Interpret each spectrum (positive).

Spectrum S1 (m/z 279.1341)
> 50 % at m/z 279.1351 [C14H19N2O4+ precursor].
15–50 % at m/z 219.0573 261.1238 [C14H17N2O3+ (loss of H2O)].
4–15 % at m/z 261.0870.
≤ 4 % at m/z 105.0696 [C8H9+] 110.0604 [C6H8NO+] 123.0442 [C7H7O2+] 145.1013 [C11H13+] 149.0233 [C8H5O3+] 152.0707 [C8H10NO2+] 173.0958 [C12H13O+] 176.0699 [C10H10NO2+] 176.1076 [C11H14NO+] 178.0858 [C10H12NO2+] 190.0860 [C11H12NO2+ (loss of C3H7NO2)] 193.0975 [C10H13N2O2+ (loss of C4H6O2)] 201.0465 205.0983 216.1021 [C13H14NO2+ (loss of CH5NO2)] 217.0613 [C11H9N2O3+ (loss of C3H10O)] 217.0981 [C12H13N2O2+ (loss of C2H6O2)] 217.1336 [C13H17N2O+ (loss of CH2O3)] 218.0822 [C12H12NO3+ (loss of C2H7NO)] 219.1138 [C12H15N2O2+ (loss of C2H4O2)] 229.0965 [C13H13N2O2+ (loss of CH6O2)] 233.0920 [C12H13N2O3+ (loss of C2H6O)] 233.1308 234.0773 234.1119 [C13H16NO3+ (loss of CH3NO)] 235.1082 [C12H15N2O3+ (loss of C2H4O)] 235.1448 [C13H19N2O2+ (loss of CO2)] 243.1139 [C14H15N2O2+ (loss of 2 H2O)] 244.0967 [C14H14NO3+ (loss of H2O + NH3)] 247.1130 261.0511 262.1078 [C14H16NO4+ (loss of NH3)].
What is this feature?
Ion formula probably C14H19N2O4+. A better scan would help confirm this. Confidence 0.89. Elutes at 121 s.

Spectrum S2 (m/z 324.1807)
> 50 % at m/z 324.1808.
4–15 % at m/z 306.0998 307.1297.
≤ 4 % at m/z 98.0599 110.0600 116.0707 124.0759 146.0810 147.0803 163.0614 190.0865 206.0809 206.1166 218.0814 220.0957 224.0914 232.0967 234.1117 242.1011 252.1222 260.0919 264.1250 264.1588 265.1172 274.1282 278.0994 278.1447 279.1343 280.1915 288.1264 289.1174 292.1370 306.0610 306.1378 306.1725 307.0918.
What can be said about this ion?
Ion formula probably C17H26NO5+. A better scan would help confirm this. Elutes at 121 s.

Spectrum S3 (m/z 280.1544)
> 50 % at m/z 280.1549 [C15H22NO4+ precursor].
4–15 % at m/z 262.1052 262.1449 [C15H20NO3+ (loss of H2O)].
≤ 4 % at m/z 110.0966 [C7H12N+] 124.0757 [C7H10NO+] 136.0756 [C8H10NO+] 147.0917 162.0906 [C10H12NO+] 165.1014 166.0865 [C9H12NO2+] 178.0858 [C10H12NO2+] 178.1215 182.1175 [C10H16NO2+ (loss of C5H6O2)] 190.0854 192.1015 [C11H14NO2+ (loss of C4H8O2)] 194.0816 [C10H12NO3+ (loss of C5H10O)] 194.1165 206.1168 [C12H16NO2+ (loss of C3H6O2)] 216.1019 [C13H14NO2+ (loss of C2H8O2)] 216.1385 [C14H18NO+ (loss of CH2O2 + H2O)] 218.0811 [C12H12NO3+ (loss of C3H10O)] 218.1176 [C13H16NO2+ (loss of C2H6O2)] 219.0581 220.0608 220.0946 220.1337 [C13H18NO2+ (loss of C2H4O2)] 234.0778 234.1132 [C13H16NO3+ (loss of C2H6O)] 234.1493 [C14H20NO2+ (loss of CH2O2)] 235.1066 235.1437 236.0908 236.1655 [C14H22NO2+ (loss of CO2)] 262.0712 262.1807 263.1031.
Best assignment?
Ion formula C15H22NO4+; adduct and structure open. Confidence 0.98. Elutes at 122 s.

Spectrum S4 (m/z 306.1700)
> 50 % at m/z 306.1706 [C17H24NO4+ precursor].
≤ 4 % at m/z 96.0809 [C6H10N+] 105.0697 [C8H9+] 109.0649 [C7H9O+] 110.0601 [C6H8NO+] 111.0444 [C6H7O2+] 111.0805 [C7H11O+] 130.0862 [C6H12NO2+] 136.0756 [C8H10NO+] 162.0551 [C9H8NO2+] 162.0912 [C10H12NO+] 174.0922 [C11H12NO+] 179.0702 [C10H11O3+] 206.1174 [C12H16NO2+] 214.0869 225.0755 228.1021 [C14H14NO2+ (loss of C3H10O2)] 242.1549 [C16H20NO+ (loss of CH2O2 + H2O)] 244.1341 [C15H18NO2+ (loss of C2H6O2)] 246.1129 [C14H16NO3+ (loss of C3H8O)] 247.0712 247.1077 253.0710 260.0904 260.1312 260.1652 [C16H22NO2+ (loss of CH2O2)] 261.1232 262.1526 262.1800 [C16H24NO2+ (loss of CO2)] 270.1480 271.0809 274.1444 [C16H20NO3+ (loss of CH4O)] 288.0931 288.1295 288.1624 289.1192.
What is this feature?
Ion formula probably C17H24NO4+. Confidence 0.81. Elutes at 123 s.

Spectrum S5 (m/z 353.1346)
> 50 % at m/z 335.1240 [C16H19N2O6+ (loss of H2O)] 353.1342 [C16H21N2O7+ precursor].
15–50 % at m/z 289.1154 [C12H19NO7+•] 307.1277 317.1108.
4–15 % at m/z 98.0601 [C5H8NO+] 112.0757 [C6H10NO+] 118.0863 [C5H12NO2+] 157.1021 [C12H13+] 161.0596 [C10H9O2+] 164.0705 [C9H10NO2+] 168.0658 [C8H10NO3+] 173.0966 [C12H13O+] 201.0913 [C13H13O2+] 218.0809 [C12H12NO3+] 232.0986 233.0808 [C13H13O4+] 241.0719 243.1021 [C15H15O3+] 246.1133 [C14H16NO3+] 247.0966 [C14H15O4+] 261.1179 271.0966 275.1023 [C14H15N2O4+ (loss of C2H6O3)] 289.0761 290.1024 [C15H16NO5+ (loss of CH5NO2)] 291.0964 291.1339 [C15H19N2O4+ (loss of CH2O3)] 293.1142 [C14H17N2O5+ (loss of C2H4O2)] 303.0978 [C15H15N2O5+ (loss of CH6O2)] 307.0872 318.0959 321.1084 [C15H17N2O6+ (loss of CH4O)] 335.0845 335.1615 336.1075 [C16H18NO7+ (loss of NH3)].
What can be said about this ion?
Ion formula probably C16H21N2O7+. Confidence 0.75. Elutes at 123 s.

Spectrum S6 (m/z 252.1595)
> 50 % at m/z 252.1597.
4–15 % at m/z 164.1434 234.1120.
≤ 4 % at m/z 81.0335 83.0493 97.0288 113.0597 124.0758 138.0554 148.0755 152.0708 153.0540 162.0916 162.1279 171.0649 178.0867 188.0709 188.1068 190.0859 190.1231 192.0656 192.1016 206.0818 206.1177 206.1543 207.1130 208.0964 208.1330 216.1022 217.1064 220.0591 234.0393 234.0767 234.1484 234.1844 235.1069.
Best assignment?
Ion formula probably C14H22NO3+. Elutes at 124 s.

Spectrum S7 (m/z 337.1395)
> 50 % at m/z 337.1405 [C16H21N2O6+ precursor].
15–50 % at m/z 319.1287 [C16H19N2O5+ (loss of H2O)].
4–15 % at m/z 277.1196 291.0959 291.1330 301.1174 [C16H17N2O4+ (loss of 2 H2O)] 319.0913 320.1158.
≤ 4 % at m/z 85.0286 [C4H5O2+] 95.0494 [C6H7O+] 99.0443 [C5H7O2+] 101.0599 [C5H9O2+] 111.0439 [C6H7O2+] 143.0856 [C11H11+] 145.1013 [C11H13+] 189.0906 [C12H13O2+] 190.0867 [C11H12NO2+] 192.1016 [C11H14NO2+] 202.1234 [C13H16NO+] 230.0814 [C13H12NO3+] 230.1164 248.0912 [C13H14NO4+ (loss of C3H7NO2)] 259.1081 [C14H15N2O3+ (loss of C2H6O3)] 263.1016 273.0856 273.1210 [C12H19NO6+•] 274.1080 [C15H16NO4+ (loss of CH5NO2)] 275.1038 [C14H15N2O4+ (loss of C2H6O2)] 275.1383 [C15H19N2O3+ (loss of CH2O3)] 293.1146 293.1498 [C15H21N2O4+ (loss of CO2)] 301.0790 305.1124 [C15H17N2O5+ (loss of CH4O)] 319.1658 320.0793 320.1537.
Best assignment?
Ion formula probably C16H21N2O6+. Confidence 0.85. Elutes at 124 s.

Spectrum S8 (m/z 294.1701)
> 50 % at m/z 294.1709 [C16H24NO4+ precursor].
≤ 4 % at m/z 93.0700 [C7H9+] 98.0601 [C5H8NO+] 110.0598 [C6H8NO+] 111.0443 [C6H7O2+] 126.0550 [C6H8NO2+] 136.0754 [C8H10NO+] 139.1230 141.0546 [C7H9O3+] 152.0709 [C8H10NO2+] 168.0660 [C8H10NO3+] 174.0917 [C11H12NO+] 176.1066 [C11H14NO+] 185.0812 [C9H13O4+] 192.1026 [C11H14NO2+] 202.0866 204.1024 [C12H14NO2+ (loss of C4H10O2)] 216.0661 216.1035 220.0971 [C12H14NO3+ (loss of C4H10O)] 230.0822 232.0970 [C13H14NO3+ (loss of C3H10O)] 232.1331 [C14H18NO2+ (loss of C2H6O2)] 234.1128 [C13H16NO3+ (loss of C3H8O)] 234.1494 [C14H20NO2+ (loss of C2H4O2)] 244.1184 248.0892 248.1301 248.1646 [C15H22NO2+ (loss of CH2O2)] 249.1238 258.0742 266.1030 276.0876 276.1277 276.1618 277.1194.
What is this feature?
Ion formula probably C16H24NO4+. Confidence 0.57. Elutes at 125 s.

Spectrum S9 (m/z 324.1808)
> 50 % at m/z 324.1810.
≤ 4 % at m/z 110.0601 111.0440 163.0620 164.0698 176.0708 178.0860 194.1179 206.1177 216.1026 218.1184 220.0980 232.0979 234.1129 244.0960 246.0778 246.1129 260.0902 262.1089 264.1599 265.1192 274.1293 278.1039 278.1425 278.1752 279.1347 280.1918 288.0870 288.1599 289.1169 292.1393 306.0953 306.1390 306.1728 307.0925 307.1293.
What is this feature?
Ion formula probably C17H26NO5+. Elutes at 127 s.

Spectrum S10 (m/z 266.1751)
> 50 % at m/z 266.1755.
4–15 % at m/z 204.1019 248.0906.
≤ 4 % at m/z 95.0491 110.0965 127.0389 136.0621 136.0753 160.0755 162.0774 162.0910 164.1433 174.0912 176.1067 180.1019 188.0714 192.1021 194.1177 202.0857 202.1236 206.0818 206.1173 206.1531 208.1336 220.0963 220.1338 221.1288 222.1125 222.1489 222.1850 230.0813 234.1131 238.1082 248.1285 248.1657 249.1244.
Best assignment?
Ion formula probably C15H24NO3+. Elutes at 127 s.

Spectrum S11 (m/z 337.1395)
> 50 % at m/z 337.1406 [C16H21N2O6+ precursor].
15–50 % at m/z 319.1291 [C16H19N2O5+ (loss of H2O)].
4–15 % at m/z 273.1199 [C12H19NO6+•] 274.1059 275.1394 [C15H19N2O3+ (loss of CH2O3)] 291.0958 291.1338 [C15H19N2O4+ (loss of CH2O2)] 301.1176 [C16H17N2O4+ (loss of 2 H2O)] 319.0907 319.1665 320.1163.
≤ 4 % at m/z 87.0443 [C4H7O2+] 93.0701 [C7H9+] 99.0440 [C5H7O2+] 101.0598 [C5H9O2+] 124.0760 [C7H10NO+] 147.0806 [C10H11O+] 159.0806 [C11H11O+] 164.0708 [C9H10NO2+] 173.0961 [C12H13O+] 174.0916 [C11H12NO+] 176.0919 [C7H14NO4+] 177.0940 190.0872 [C11H12NO2+] 202.1231 [C13H16NO+] 205.0973 [C11H13N2O2+] 227.0706 [C14H11O3+] 230.0824 247.1079 [C13H15N2O3+ (loss of C3H6O3)] 263.1032 [C13H15N2O4+ (loss of C3H6O2)] 273.0829 277.1190 [C14H17N2O4+ (loss of C2H4O2)] 292.1182 [C15H18NO5+ (loss of CH3NO)] 293.1510 305.1122 320.0787.
Which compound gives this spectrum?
Ion C16H21N2O6+, likely [M+H]+ of C16H20N2O6; structure open. Confidence 0.75. Elutes at 130 s.

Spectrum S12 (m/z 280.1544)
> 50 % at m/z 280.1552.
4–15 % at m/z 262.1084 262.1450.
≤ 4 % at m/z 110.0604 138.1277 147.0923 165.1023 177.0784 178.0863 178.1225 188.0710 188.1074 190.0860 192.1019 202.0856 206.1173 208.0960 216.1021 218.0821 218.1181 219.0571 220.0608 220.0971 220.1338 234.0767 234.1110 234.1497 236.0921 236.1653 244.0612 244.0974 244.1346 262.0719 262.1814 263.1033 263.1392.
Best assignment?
Ion formula probably C15H22NO4+. Elutes at 131 s.

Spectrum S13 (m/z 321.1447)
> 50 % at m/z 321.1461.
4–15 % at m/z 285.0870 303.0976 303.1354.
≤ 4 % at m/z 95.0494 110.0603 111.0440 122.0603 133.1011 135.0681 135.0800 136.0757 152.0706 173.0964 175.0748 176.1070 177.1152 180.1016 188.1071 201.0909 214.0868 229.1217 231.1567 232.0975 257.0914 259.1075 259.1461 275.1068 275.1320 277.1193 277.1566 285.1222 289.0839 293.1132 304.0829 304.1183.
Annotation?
Ion formula C16H21N2O5+; adduct and structure open. Elutes at 131 s.

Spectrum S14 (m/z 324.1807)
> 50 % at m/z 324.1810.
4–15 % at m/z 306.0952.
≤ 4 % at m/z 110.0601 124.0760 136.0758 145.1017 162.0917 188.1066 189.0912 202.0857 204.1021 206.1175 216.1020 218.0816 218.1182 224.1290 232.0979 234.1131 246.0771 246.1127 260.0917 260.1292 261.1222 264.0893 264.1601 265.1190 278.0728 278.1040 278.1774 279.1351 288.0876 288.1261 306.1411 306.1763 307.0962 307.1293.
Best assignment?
Ion formula probably C17H26NO5+. A better scan would help confirm this. Elutes at 133 s.

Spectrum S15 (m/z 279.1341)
> 50 % at m/z 279.1358 [C14H19N2O4+ precursor].
15–50 % at m/z 219.0573 261.1240 [C14H17N2O3+ (loss of H2O)].
4–15 % at m/z 233.1288 [C13H17N2O2+ (loss of CH2O2)] 261.0886.
≤ 4 % at m/z 110.0603 [C6H8NO+] 116.0709 [C5H10NO2+] 136.0760 [C8H10NO+] 145.1015 [C11H13+] 149.0234 [C8H5O3+] 159.0806 [C11H11O+] 162.0914 [C10H12NO+] 173.0953 [C12H13O+] 187.0741 188.1077 [C12H14NO+ (loss of C2H5NO3)] 189.1027 [C11H13N2O+ (loss of C3H6O3)] 190.0869 [C11H12NO2+ (loss of C3H7NO2)] 190.1230 [C12H16NO+ (loss of C2H3NO3)] 201.0471 205.0976 [C11H13N2O2+ (loss of C3H6O2)] 215.1187 [C13H15N2O+ (loss of CH2O2 + H2O)] 217.0976 [C12H13N2O2+ (loss of C2H6O2)] 217.1335 [C13H17N2O+ (loss of CH2O3)] 218.1191 219.1140 220.0972 [C12H14NO3+ (loss of C2H5NO)] 233.0940 234.1124 [C13H16NO3+ (loss of CH3NO)] 235.1087 [C12H15N2O3+ (loss of C2H4O)] 235.1453 243.1132 [C14H15N2O2+ (loss of 2 H2O)] 244.0988 247.1082 [C13H15N2O3+ (loss of CH4O)] 261.0527 261.1623 262.1065.
Annotation?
Ion formula C14H19N2O4+; adduct and structure open. A better scan would help confirm this. Confidence 0.93. Elutes at 133 s.

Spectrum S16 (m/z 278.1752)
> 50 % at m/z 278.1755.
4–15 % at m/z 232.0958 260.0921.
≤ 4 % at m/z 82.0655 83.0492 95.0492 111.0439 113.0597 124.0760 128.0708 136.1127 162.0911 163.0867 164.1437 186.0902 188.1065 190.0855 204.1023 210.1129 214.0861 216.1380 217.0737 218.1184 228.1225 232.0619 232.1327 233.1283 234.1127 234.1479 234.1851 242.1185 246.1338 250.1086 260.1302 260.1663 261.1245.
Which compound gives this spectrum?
Ion formula C16H24NO3+; adduct and structure open. A better scan would help confirm this. Elutes at 133 s.

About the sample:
Source given for the study: environmental samples
Instrument: Q Exactive
This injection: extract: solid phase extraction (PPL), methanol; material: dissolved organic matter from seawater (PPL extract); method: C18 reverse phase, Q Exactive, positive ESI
Project: Lab ETNP 2017 and 2018
